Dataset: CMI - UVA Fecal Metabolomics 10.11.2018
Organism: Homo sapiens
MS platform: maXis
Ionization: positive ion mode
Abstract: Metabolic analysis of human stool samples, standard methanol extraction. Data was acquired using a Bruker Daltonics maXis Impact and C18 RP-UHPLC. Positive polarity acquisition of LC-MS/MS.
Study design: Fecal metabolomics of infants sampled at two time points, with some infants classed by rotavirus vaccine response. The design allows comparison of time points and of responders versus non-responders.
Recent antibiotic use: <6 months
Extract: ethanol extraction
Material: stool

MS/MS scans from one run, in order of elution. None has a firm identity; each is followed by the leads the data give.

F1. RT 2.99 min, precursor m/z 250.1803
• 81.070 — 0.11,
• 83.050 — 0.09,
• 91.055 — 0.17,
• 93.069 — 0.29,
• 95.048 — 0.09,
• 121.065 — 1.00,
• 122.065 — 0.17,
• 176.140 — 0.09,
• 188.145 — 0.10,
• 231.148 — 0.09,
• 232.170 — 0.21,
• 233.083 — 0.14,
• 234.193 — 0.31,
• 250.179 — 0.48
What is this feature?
C15H24NO2+; most likely C15H23NO2 as [M+H]+. No structure assigned. (p = 0.80).
Annotated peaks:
250.179 C15H24NO2+ (precursor)
232.170 C15H22NO+
121.065 C8H9O+
95.048 C6H7O+
93.069 C7H9+
91.055 C7H7+
81.070 C6H9+

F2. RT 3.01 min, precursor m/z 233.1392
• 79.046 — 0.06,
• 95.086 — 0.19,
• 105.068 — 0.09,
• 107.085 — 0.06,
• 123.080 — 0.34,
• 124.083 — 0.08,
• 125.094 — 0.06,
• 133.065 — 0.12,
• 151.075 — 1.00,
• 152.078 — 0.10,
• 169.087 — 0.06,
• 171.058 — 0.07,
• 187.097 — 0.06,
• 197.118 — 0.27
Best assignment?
C11H21O5+; most likely C11H20O5 as [M+H]+. No structure assigned. This scan alone may not settle the call. (p = 0.91).
Annotated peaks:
151.075 C9H11O2+
133.065 C9H9O+
123.080 C8H11O+
107.085 C8H11+
95.086 C7H11+

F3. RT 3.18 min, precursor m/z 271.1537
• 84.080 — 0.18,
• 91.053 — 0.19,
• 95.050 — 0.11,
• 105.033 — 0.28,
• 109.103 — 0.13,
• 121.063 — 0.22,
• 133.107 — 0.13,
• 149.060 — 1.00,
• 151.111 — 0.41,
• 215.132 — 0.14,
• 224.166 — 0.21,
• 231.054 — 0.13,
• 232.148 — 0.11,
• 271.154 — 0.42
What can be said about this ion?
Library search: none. No confident formula. By mass alone: 84.080 C5H10N+. Possible markers: 84.080 (lysine or pipecolate immonium).

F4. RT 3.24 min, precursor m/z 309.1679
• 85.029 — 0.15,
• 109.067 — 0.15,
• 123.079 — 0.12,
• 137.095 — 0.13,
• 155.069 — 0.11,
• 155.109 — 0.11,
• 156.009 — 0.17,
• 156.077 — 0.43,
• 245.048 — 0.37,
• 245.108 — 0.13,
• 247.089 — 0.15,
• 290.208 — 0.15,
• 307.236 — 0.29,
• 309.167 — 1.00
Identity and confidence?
Best ion formula, uncertain: C15H26NaO5+. This ion alone may not settle the call.

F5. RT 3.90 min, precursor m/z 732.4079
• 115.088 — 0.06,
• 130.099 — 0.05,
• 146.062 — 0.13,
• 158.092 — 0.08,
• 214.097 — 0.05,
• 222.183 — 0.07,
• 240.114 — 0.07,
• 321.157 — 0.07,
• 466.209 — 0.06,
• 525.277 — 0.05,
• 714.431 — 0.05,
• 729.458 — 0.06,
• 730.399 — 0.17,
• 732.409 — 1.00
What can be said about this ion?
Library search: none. No confident formula. By mass alone: 158.092 C6H12N3O2+.

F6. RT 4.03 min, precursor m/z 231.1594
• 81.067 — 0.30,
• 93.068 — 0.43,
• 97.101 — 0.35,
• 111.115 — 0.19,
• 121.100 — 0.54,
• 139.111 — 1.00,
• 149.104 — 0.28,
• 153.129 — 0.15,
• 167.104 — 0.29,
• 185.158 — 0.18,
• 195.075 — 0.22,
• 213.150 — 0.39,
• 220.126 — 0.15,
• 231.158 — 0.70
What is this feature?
Composition C12H23O4+; not identified further.

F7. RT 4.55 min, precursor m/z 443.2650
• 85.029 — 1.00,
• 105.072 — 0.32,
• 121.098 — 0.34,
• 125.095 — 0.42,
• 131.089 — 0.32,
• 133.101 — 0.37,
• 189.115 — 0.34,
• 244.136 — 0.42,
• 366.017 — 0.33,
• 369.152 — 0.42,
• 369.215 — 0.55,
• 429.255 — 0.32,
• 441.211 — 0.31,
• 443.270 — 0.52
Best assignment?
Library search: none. No confident formula. By mass alone: 133.101 C10H13+.

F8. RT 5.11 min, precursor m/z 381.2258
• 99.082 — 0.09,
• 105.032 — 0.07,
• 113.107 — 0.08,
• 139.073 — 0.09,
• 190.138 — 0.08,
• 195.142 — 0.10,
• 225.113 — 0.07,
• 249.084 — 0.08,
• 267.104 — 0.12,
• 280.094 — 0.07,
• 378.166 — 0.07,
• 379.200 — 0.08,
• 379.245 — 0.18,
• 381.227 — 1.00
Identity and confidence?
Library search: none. No confident formula. By mass alone: 113.107 C6H13N2+.

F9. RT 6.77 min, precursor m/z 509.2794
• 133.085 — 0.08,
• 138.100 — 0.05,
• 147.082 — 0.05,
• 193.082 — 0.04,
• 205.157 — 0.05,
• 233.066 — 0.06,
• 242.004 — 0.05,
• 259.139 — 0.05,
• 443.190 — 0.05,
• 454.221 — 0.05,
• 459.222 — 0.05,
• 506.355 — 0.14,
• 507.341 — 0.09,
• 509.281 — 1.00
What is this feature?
Best ion formula, uncertain: C29H43NaO4P+. This ion alone may not settle the call.

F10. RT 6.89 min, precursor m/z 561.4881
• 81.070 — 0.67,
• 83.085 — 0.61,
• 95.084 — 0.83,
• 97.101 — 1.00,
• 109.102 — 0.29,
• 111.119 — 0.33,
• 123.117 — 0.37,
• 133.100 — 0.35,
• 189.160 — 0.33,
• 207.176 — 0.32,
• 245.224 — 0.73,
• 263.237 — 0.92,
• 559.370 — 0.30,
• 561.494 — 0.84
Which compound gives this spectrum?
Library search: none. No confident formula. By mass alone: 123.117 C9H15+, 109.102 C8H13+, 97.101 C7H13+, 83.085 C6H11+, 81.070 C6H9+.

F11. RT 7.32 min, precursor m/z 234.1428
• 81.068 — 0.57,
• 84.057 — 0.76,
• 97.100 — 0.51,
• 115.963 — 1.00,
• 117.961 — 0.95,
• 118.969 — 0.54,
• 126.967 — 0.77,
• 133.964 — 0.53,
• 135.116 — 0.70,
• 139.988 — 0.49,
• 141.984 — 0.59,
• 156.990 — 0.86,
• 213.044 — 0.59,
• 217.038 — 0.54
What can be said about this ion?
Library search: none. No confident formula.

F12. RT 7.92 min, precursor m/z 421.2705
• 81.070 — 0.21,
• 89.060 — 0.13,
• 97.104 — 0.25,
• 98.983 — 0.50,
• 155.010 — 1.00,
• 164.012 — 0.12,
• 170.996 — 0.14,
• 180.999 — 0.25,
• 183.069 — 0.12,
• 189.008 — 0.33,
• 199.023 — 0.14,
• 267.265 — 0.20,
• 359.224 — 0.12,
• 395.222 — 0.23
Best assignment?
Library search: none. No confident formula. By mass alone: 89.060 C4H9O2+, 81.070 C6H9+.
